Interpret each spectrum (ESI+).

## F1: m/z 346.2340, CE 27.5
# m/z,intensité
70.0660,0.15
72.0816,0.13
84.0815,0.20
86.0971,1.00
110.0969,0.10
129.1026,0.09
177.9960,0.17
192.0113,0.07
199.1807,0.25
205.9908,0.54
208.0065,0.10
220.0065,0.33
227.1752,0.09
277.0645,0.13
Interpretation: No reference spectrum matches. Formula: undetermined. Fragments with one fitting formula: 129.1026 C6H13N2O+, 110.0969 C7H12N+, 86.0971 C5H12N+, 84.0815 C5H10N+.

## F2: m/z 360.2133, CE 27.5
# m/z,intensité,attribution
69.0707,0.04,C5H9+
72.0816,0.25,C4H10N+
84.0451,0.18,C4H6NO+
84.0815,0.04,C5H10N+
86.0971,1.00,C5H12N+
102.0555,0.07,C4H8NO2+
118.0866,0.14,C5H12NO2+
129.0660,0.05,C5H9N2O2+
132.1022,0.05,C6H14NO2+
197.1288,0.11,C10H17N2O2+
199.1808,0.22,C11H23N2O+
215.1394,0.14,C10H19N2O3+
227.1756,0.09,C12H23N2O2+
247.1288,0.05,C10H19N2O5+
Interpretation: Likely formula C16H29N3O6 ([M+H]+, ion C16H30N3O6+). Estimated probability 0.94.
Ranked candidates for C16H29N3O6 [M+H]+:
- Ile-Ile-Asp, CCC(C)C(N)C(=O)NC(C(=O)NC(CC(=O)O)C(=O)O)C(C)CC: 0.11
- Ile-Leu-Asp, CCC(C)C(N)C(=O)NC(CC(C)C)C(=O)NC(CC(=O)O)C(=O)O: 0.09
- Leu-Ile-Asp, CCC(C)C(NC(=O)C(N)CC(C)C)C(=O)NC(CC(=O)O)C(=O)O: 0.08
- Leu-Leu-Asp, CC(C)CC(N)C(=O)NC(CC(C)C)C(=O)NC(CC(=O)O)C(=O)O: 0.06
- other: 0.66

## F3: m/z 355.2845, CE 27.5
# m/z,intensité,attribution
55.0551,0.33,C4H7+
67.0551,0.78,C5H7+
69.0707,0.49,C5H9+
79.0551,0.28,C6H7+
81.0706,1.00,C6H9+
83.0862,0.33,C6H11+
91.0546,0.23,C7H7+
93.0705,0.29,C7H9+
95.0861,0.84,C7H11+
109.1017,0.40,C8H13+
121.1015,0.30,C9H13+
245.2269,0.48,C18H29+
263.2372,0.45,C18H31O+
337.2740,0.32,C21H37O3+
Interpretation: Likely formula C21H38O4 ([M+H]+, ion C21H39O4+). Estimated probability 0.97.

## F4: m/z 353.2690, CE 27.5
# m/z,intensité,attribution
67.0551,0.98,C5H7+
79.0550,0.50,C6H7+
81.0706,1.00,C6H9+
91.0548,0.27,C7H7+
93.0705,0.60,C7H9+
95.0861,0.75,C7H11+
107.0860,0.46,C8H11+
109.1016,0.38,C8H13+
121.1015,0.31,C9H13+
131.0856,0.22,C10H11+
135.1171,0.30,C10H15+
145.1013,0.23,C11H13+
227.1281,0.24,C12H19O4+
261.2216,0.83,C18H29O+
Interpretation: Tentatively the lipid MG 18:3 (C21H36O4, [M+H]+). Estimated probability 0.57.

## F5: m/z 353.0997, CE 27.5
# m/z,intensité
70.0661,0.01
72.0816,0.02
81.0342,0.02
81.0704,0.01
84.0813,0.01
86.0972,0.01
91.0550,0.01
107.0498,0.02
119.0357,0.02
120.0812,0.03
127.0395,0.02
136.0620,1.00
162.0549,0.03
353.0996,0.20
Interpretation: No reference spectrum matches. Candidate ion formulas, none certain: C16H13N6O4+ (score 0.29, explains 89%). Fragments with one fitting formula: 136.0620 C5H6N5+.

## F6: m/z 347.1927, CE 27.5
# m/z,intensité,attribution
72.0816,1.00,C4H10N+
74.0608,0.22,C3H8NO+
84.0451,0.27,C4H6NO+
84.0815,0.45,C5H10N+
86.0971,0.48,C5H12N+
101.0715,0.14,C4H9N2O+
129.1025,0.26,C6H13N2O+
130.0502,0.26,C5H8NO3+
143.0191,0.34,
147.0765,0.29,C5H11N2O3+
161.0297,0.25,
173.1287,0.24,C8H17N2O2+
175.1078,0.23,C7H15N2O3+
187.1443,0.33,C9H19N2O2+
Interpretation: Best ion formula, uncertain: C14H27N4O6+. Estimated probability 0.82.
Ranked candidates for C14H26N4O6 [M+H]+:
- Thr-Val-Gln, CC(C)C(NC(=O)C(N)C(C)O)C(=O)NC(CCC(N)=O)C(=O)O: 0.15
- Val-Thr-Gln, CC(C)C(N)C(=O)NC(C(=O)NC(CCC(N)=O)C(=O)O)C(C)O: 0.10
- Ser-Ile-Gln, CCC(C)C(NC(=O)C(N)CO)C(=O)NC(CCC(N)=O)C(=O)O: 0.03
- other: 0.72

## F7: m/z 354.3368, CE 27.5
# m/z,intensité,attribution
55.0551,0.10,C4H7+
57.0708,0.13,C4H9+
58.0660,0.18,C3H8N+
67.0551,0.07,C5H7+
69.0707,0.18,C5H9+
70.0660,0.07,C4H8N+
71.0863,0.08,C5H11+
81.0706,0.13,C6H9+
83.0862,0.11,C6H11+
95.0861,0.17,C7H11+
97.1017,0.09,C7H13+
109.1016,0.07,C8H13+
336.3262,0.16,C22H42NO+
354.3368,1.00,C22H44NO2+ precursor
Interpretation: Likely formula C22H43NO2 ([M+H]+, ion C22H44NO2+). Estimated probability 0.75.

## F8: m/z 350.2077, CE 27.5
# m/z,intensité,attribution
70.0660,0.11,C4H8N+
72.0815,0.09,C4H10N+
81.0705,0.08,C6H9+
84.0814,0.08,C5H10N+
86.0971,1.00,C5H12N+
99.0810,0.10,C6H11O+
120.0811,0.86,C8H10N+
157.1337,0.49,C8H17N2O+
166.0866,0.11,C9H12NO2+
185.1288,0.19,C9H17N2O2+
190.1095,0.06,
191.1180,0.18,C11H15N2O+
219.1135,0.08,C12H15N2O2+
262.1160,0.18,
Interpretation: Likely formula C18H27N3O4 ([M+H]+, ion C18H28N3O4+). Likely class: Polypeptides. Estimated probability 0.95.
Ranked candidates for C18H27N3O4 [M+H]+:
- Ala-Ile-Phe, CCC(C)C(NC(=O)C(C)N)C(=O)NC(Cc1ccccc1)C(=O)O: 0.08
- Leu-Ala-Phe, CC(C)CC(N)C(=O)NC(C)C(=O)NC(Cc1ccccc1)C(=O)O: 0.05
- other: 0.87

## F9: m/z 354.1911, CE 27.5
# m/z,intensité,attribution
69.0707,0.12,C5H9+
86.0971,1.00,C5H12N+
91.0549,0.15,C7H7+
117.0703,0.29,C9H9+
131.0857,0.13,C10H11+
135.0807,0.28,C9H11O+
159.0807,0.15,C11H11O+
163.0756,0.18,C10H11O2+
177.0912,0.12,C11H13O2+
181.0860,0.10,C10H13O3+
187.0755,0.10,C12H11O2+
205.0861,0.61,C12H13O3+
290.1752,0.54,C17H24NO3+
308.1855,0.28,C17H26NO4+
Interpretation: Tentatively CCC(C)C(NC(=O)CC1CCC(=O)C1CC=CCC(=O)O)C(=O)O or a related isomer (C18H27NO6, [M+H]+). Estimated probability 0.51.
Ranked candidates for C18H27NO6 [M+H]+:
- CCC(C)C(NC(=O)CC1CCC(=O)C1CC=CCC(=O)O)C(=O)O: 0.38
- other: 0.62

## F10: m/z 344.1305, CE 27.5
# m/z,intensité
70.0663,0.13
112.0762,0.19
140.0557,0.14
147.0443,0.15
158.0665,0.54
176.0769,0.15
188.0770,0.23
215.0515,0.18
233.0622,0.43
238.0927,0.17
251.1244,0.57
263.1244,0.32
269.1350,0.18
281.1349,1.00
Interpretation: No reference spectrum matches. Formula: undetermined. Fragments with one fitting formula: 112.0762 C6H10NO+.

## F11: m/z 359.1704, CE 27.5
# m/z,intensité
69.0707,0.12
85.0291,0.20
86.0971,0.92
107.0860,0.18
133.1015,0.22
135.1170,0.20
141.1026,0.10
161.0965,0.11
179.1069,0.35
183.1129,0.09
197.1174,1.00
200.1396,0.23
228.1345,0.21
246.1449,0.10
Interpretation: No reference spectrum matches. Formula: undetermined. Precursor loses C6H10O5 to 197.1174, C6H12O6 to 179.1069. Fragments with one fitting formula: 141.1026 C7H13N2O+, 135.1170 C10H15+, 133.1015 C10H13+, 107.0860 C8H11+, 86.0971 C5H12N+, 85.0291 C4H5O2+.

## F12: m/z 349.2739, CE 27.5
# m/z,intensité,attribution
57.0708,0.05,C4H9+
67.0551,0.04,C5H7+
81.0706,0.07,C6H9+
93.0705,0.05,C7H9+
95.0861,0.06,C7H11+
105.0704,0.05,C8H9+
107.0857,0.04,
109.0653,0.18,C7H9O+
119.0859,0.04,C9H11+
121.1016,0.04,C9H13+
123.0808,0.25,C8H11O+
135.0807,0.03,
179.1432,1.00,C12H19O+
349.2744,0.76,C22H37O3+ precursor
Interpretation: Tentatively 12,15-Epoxy-13,14-dimethyleicosa-10,12,14-trienoic acid, CCCCCc1oc(C=CCCCCCCCCC(=O)O)c(C)c1C or a related isomer (C22H36O3, [M+H]+). Likely class: Fatty Acyls. Estimated probability 0.54.
Ranked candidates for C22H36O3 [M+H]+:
- 12,15-Epoxy-13,14-dimethyleicosa-10,12,14-trienoic acid, CCCCCc1oc(C=CCCCCCCCCC(=O)O)c(C)c1C: 0.54
- other: 0.46

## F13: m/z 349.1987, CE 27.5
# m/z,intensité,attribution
55.0551,0.03,C4H7+
67.0551,0.06,C5H7+
69.0706,0.03,C5H9+
79.0550,0.06,C6H7+
81.0342,0.05,C5H5O+
81.0706,0.08,C6H9+
91.0548,0.04,C7H7+
93.0706,0.05,C7H9+
95.0857,0.04,C7H11+
105.0701,0.04,C8H9+
107.0495,0.05,C7H7O+
107.0859,0.05,C8H11+
119.0858,0.04,C9H11+
349.1989,1.00,C18H30NaO5+ precursor
Interpretation: Likely formula C18H30O5 ([M+Na]+, ion C18H30NaO5+). Estimated probability 0.78.

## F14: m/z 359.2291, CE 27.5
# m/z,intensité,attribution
69.0707,0.05,C5H9+
70.0660,0.07,C4H8N+
84.0814,0.06,C5H10N+
86.0971,1.00,C5H12N+
87.0560,0.08,C3H7N2O+
98.0243,0.06,C4H4NO2+
132.1022,0.06,C6H14NO2+
138.0914,0.07,C8H12NO+
141.1024,0.13,C7H13N2O+
143.1182,0.08,C7H15N2O+
155.1181,0.14,C8H15N2O+
183.1130,0.14,C9H15N2O2+
200.1396,0.61,C9H18N3O2+
228.1347,0.15,C10H18N3O3+
Interpretation: Tentatively Asn-Leu-Ile, CCC(C)C(NC(=O)C(CC(C)C)NC(=O)C(N)CC(N)=O)C(=O)O or a related isomer (C16H30N4O5, [M+H]+). Likely class: Polypeptides. Estimated probability 0.52.
Ranked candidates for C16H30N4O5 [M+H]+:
- Asn-Ile-Ile, CCC(C)C(NC(=O)C(NC(=O)C(N)CC(N)=O)C(C)CC)C(=O)O: 0.10
- Asn-Ile-Leu, CCC(C)C(NC(=O)C(N)CC(N)=O)C(=O)NC(CC(C)C)C(=O)O: 0.04
- Asn-Leu-Ile, CCC(C)C(NC(=O)C(CC(C)C)NC(=O)C(N)CC(N)=O)C(=O)O: 0.04
- other: 0.82

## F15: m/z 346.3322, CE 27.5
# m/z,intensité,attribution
57.0708,0.08,C4H9+
67.0552,0.05,C5H7+
70.0660,0.16,C4H8N+
71.0864,0.04,C5H11+
81.0706,0.03,C6H9+
88.0764,0.17,C4H10NO+
95.0611,0.03,
114.0919,0.06,C6H12NO+
121.0764,0.08,
132.1022,0.23,C6H14NO2+
138.1028,0.06,
150.1128,0.18,C6H16NO3+
302.3053,0.06,C18H40NO2+
346.3320,1.00,C20H44NO3+ precursor
Interpretation: Tentatively tris(2-hydroxyethyl)-tetradecylazanium, CCCCCCCCCCCCCC[N+](CCO)(CCO)CCO or a related isomer (C20H44NO3, [M]+). Likely class: Organonitrogen compounds. Estimated probability 0.50.
Ranked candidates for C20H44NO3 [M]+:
- tris(2-hydroxyethyl)-tetradecylazanium, CCCCCCCCCCCCCC[N+](CCO)(CCO)CCO: 0.50
- other: 0.50

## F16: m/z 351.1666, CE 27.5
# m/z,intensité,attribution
70.0660,0.06,C4H8N+
72.0816,0.13,C4H10N+
84.0814,0.07,C5H10N+
87.0560,0.09,C3H7N2O+
91.0549,0.15,C7H7+
103.0546,0.06,C8H7+
120.0811,1.00,C8H10N+
130.0654,0.26,C9H8N+
172.0759,0.10,C11H10NO+
175.0870,0.17,C10H11N2O+
200.0709,0.07,C12H10NO2+
217.0975,0.12,C12H13N2O2+
234.1238,0.50,C12H16N3O2+
262.1189,0.08,C13H16N3O3+
Interpretation: Tentatively Asn-Phe-Ala, CC(NC(=O)C(Cc1ccccc1)NC(=O)C(N)CC(N)=O)C(=O)O or a related isomer (C16H22N4O5, [M+H]+). Estimated probability 0.70.
Ranked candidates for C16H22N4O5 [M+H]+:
- Asn-Phe-Ala, CC(NC(=O)C(Cc1ccccc1)NC(=O)C(N)CC(N)=O)C(=O)O: 0.70
- other: 0.30

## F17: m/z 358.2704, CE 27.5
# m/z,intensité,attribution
55.0550,0.01,
69.0707,0.07,C5H9+
70.0660,0.02,
72.0817,0.02,
84.0816,0.01,
86.0972,1.00,C5H12N+
199.1808,0.32,C11H23N2O+
227.1757,0.12,C12H23N2O2+
245.1865,0.04,
Interpretation: Likely formula C18H35N3O4 ([M+H]+, ion C18H36N3O4+). Estimated probability 0.99.
Ranked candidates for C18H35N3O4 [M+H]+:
- Leu-leu-leu, CC(C)CC(N)C(=O)NC(CC(C)C)C(=O)NC(CC(C)C)C(=O)O: 0.15
- Ile-Ile-Ile, CCC(C)C(N)C(=O)NC(C(=O)NC(C(=O)O)C(C)CC)C(C)CC: 0.04
- other: 0.81

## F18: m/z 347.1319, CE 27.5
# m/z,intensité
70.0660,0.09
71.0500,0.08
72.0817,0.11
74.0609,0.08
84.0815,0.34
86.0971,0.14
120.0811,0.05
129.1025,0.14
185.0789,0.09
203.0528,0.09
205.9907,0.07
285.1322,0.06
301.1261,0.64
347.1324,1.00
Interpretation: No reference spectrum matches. Formula: undetermined. Precursor loses CH2O2 to 301.1261, C6H10O5 to 185.0789. Fragments with one fitting formula: 129.1025 C6H13N2O+, 120.0811 C8H10N+, 86.0971 C5H12N+, 84.0815 C5H10N+.

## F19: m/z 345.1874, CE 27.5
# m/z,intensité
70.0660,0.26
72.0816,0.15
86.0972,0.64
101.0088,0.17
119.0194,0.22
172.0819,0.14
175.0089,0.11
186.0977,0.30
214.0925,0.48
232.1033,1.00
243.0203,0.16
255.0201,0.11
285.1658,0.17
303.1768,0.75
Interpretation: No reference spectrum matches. Formula: undetermined. Precursor loses C2H2O to 303.1768, C2H4O2 to 285.1658. Fragments with one fitting formula: 86.0972 C5H12N+.

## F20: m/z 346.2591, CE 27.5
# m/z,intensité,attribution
55.0551,0.24,C4H7+
67.0552,0.90,C5H7+
70.0424,0.44,
79.0549,0.33,C6H7+
81.0707,0.24,C6H9+
91.0549,0.24,C7H7+
95.0863,0.20,C7H11+
105.0705,0.20,C8H9+
107.0860,0.32,C8H11+
109.1017,0.71,C8H13+
155.1065,0.62,C9H15O2+
173.1178,1.00,C9H17O3+
189.1128,0.22,C9H17O4+
275.2006,0.42,C18H27O2+
Interpretation: Likely formula C18H32O5 ([M+NH4]+, ion C18H36NO5+). Estimated probability 0.85.

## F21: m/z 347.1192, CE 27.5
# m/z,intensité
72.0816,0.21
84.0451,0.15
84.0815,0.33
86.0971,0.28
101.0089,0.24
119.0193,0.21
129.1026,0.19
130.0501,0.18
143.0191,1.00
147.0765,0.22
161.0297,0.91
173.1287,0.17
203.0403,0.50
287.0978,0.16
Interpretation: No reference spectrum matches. Formula: undetermined. Precursor loses C2H4O2 to 287.0978. Fragments with one fitting formula: 147.0765 C5H11N2O3+, 130.0501 C5H8NO3+, 129.1026 C6H13N2O+, 86.0971 C5H12N+, 84.0815 C5H10N+, 84.0451 C4H6NO+.

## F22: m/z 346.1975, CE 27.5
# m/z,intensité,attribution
55.0551,0.09,C4H7+
57.0582,0.01,
72.0816,1.00,C4H10N+
84.0815,0.01,
86.0971,1.00,C5H12N+
134.0452,0.02,
185.1651,0.55,C10H21N2O+
186.1672,0.01,
188.1179,0.02,
213.1601,0.23,C11H21N2O2+
247.1294,0.12,C10H19N2O5+
Interpretation: Tentatively Val-Val-Glu, CC(C)C(N)C(=O)NC(C(=O)NC(CCC(=O)O)C(=O)O)C(C)C or a related isomer (C15H27N3O6, [M+H]+). Estimated probability 0.50.
Ranked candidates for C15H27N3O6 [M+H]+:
- Val-Val-Glu, CC(C)C(N)C(=O)NC(C(=O)NC(CCC(=O)O)C(=O)O)C(C)C: 0.42
- Val-Glu-Val, CC(C)C(N)C(=O)NC(CCC(=O)O)C(=O)NC(C(=O)O)C(C)C: 0.03
- other: 0.55

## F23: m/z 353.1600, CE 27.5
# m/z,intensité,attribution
67.0551,0.25,C5H7+
69.0343,0.20,C4H5O+
79.0550,0.23,C6H7+
81.0343,0.65,C5H5O+
81.0707,0.26,C6H9+
93.0705,0.35,C7H9+
95.0862,0.35,C7H11+
107.0861,0.24,C8H11+
109.0290,0.26,C6H5O2+
127.0394,0.26,C6H7O3+
135.1171,0.35,C10H15+
145.1013,0.19,C11H13+
163.1120,0.47,C11H15O+
227.1280,1.00,C12H19O4+
Interpretation: Likely formula C18H24O7 ([M+H]+, ion C18H25O7+). Estimated probability 0.81.

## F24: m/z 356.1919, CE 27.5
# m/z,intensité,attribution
70.0660,0.16,
72.0816,0.11,
84.0814,0.11,
86.0971,0.25,
87.0447,0.19,C4H7O2+
89.0604,0.14,C4H9O2+
95.0860,0.09,C7H11+
103.0395,1.00,C4H7O3+
113.0601,0.11,C6H9O2+
113.0964,0.12,C7H13O+
131.1069,0.16,C7H15O2+
147.0653,0.12,C6H11O4+
194.0532,0.11,
235.1177,0.12,C10H19O6+
Interpretation: Best ion formula, uncertain: C14H30NO9+. This spectrum alone may not be enough to confirm it. Estimated probability 0.68.

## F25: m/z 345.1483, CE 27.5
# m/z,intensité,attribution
55.0551,0.17,C4H7+
58.9959,0.06,C2H3S+
80.0502,0.15,C5H6N+
83.0862,0.12,C6H11+
114.0377,0.14,C5H8NS+
116.0169,0.16,C4H6NOS+
142.0323,1.00,C6H8NOS+
144.0114,0.05,C5H6NO2S+
159.0839,0.14,C8H15OS+
162.0221,0.18,C5H8NO3S+
170.0272,0.32,C7H8NO2S+
199.0539,0.05,C8H11N2O2S+
245.0593,0.16,C9H13N2O4S+
262.1115,0.05,C11H20NO4S+
Interpretation: Best ion formula, uncertain: C15H25N2O5S+. Estimated probability 0.73.

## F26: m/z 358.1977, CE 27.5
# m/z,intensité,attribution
70.0660,1.00,C4H8N+
72.0816,0.20,C4H10N+
84.0451,0.24,C4H6NO+
84.0815,0.16,C5H10N+
86.0971,0.49,C5H12N+
102.0555,0.11,C4H8NO2+
116.0710,0.76,C5H10NO2+
129.1025,0.07,C6H13N2O+
197.1288,0.11,C10H17N2O2+
199.1074,0.08,C9H15N2O3+
215.1393,0.22,C10H19N2O3+
227.1026,0.10,C10H15N2O4+
243.1340,0.10,C11H19N2O4+
358.1999,0.06,C16H28N3O6+ precursor
Interpretation: Tentatively Ile-Glu-Pro, CCC(C)C(N)C(=O)NC(CCC(=O)O)C(=O)N1CCCC1C(=O)O or a related isomer (C16H27N3O6, [M+H]+). Estimated probability 0.51.
Ranked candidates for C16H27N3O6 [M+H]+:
- Glu-Leu-Pro, CC(C)CC(NC(=O)C(N)CCC(=O)O)C(=O)N1CCCC1C(=O)O: 0.09
- Ile-Glu-Pro, CCC(C)C(N)C(=O)NC(CCC(=O)O)C(=O)N1CCCC1C(=O)O: 0.05
- Leu-Glu-Pro, CC(C)CC(N)C(=O)NC(CCC(=O)O)C(=O)N1CCCC1C(=O)O: 0.04
- Glu-Ile-Pro, CCC(C)C(NC(=O)C(N)CCC(=O)O)C(=O)N1CCCC1C(=O)O: 0.03
- other: 0.79

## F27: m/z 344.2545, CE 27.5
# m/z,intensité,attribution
55.0552,0.07,C4H7+
72.0816,0.67,C4H10N+
86.0971,1.00,C5H12N+
91.0549,0.02,
100.1125,0.07,C6H14N+
101.1158,0.04,
117.0339,0.07,C8H5O+
132.1023,0.03,
145.0285,0.15,C9H5O2+
151.0760,0.03,
177.0549,0.24,C10H9O3+
185.1651,0.61,C10H21N2O+
213.1600,0.24,C11H21N2O2+
231.1705,0.06,C11H23N2O3+
Interpretation: Tentatively Val-Leu-Ile, CCC(C)C(NC(=O)C(CC(C)C)NC(=O)C(N)C(C)C)C(=O)O or a related isomer (C17H33N3O4, [M+H]+). Likely class: Polypeptides. Estimated probability 0.51.
Ranked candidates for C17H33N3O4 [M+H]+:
- Val-Ile-Ile, CCC(C)C(NC(=O)C(NC(=O)C(N)C(C)C)C(C)CC)C(=O)O: 0.06
- Val-Ile-Leu, CCC(C)C(NC(=O)C(N)C(C)C)C(=O)NC(CC(C)C)C(=O)O: 0.04
- Val-Leu-Ile, CCC(C)C(NC(=O)C(CC(C)C)NC(=O)C(N)C(C)C)C(=O)O: 0.03
- other: 0.87

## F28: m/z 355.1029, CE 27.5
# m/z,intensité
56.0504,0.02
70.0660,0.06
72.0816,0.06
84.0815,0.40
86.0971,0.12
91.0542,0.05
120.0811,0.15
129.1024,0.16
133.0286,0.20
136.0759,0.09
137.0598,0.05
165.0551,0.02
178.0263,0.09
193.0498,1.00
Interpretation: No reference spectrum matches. Formula: undetermined. Precursor loses C6H10O5 to 193.0498. Fragments with one fitting formula: 136.0759 C8H10NO+, 129.1024 C6H13N2O+, 120.0811 C8H10N+, 86.0971 C5H12N+, 84.0815 C5H10N+.

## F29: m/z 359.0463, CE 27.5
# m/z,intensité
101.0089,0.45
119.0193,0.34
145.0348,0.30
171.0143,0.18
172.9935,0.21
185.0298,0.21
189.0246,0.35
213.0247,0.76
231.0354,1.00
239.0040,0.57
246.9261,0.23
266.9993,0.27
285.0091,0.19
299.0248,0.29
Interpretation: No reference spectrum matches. Formula: undetermined. Precursor loses C2H4O2 to 299.0248.

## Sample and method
Species named by the depositors: Lycium chinense
Mass spectrometer: Q Exactive
Title: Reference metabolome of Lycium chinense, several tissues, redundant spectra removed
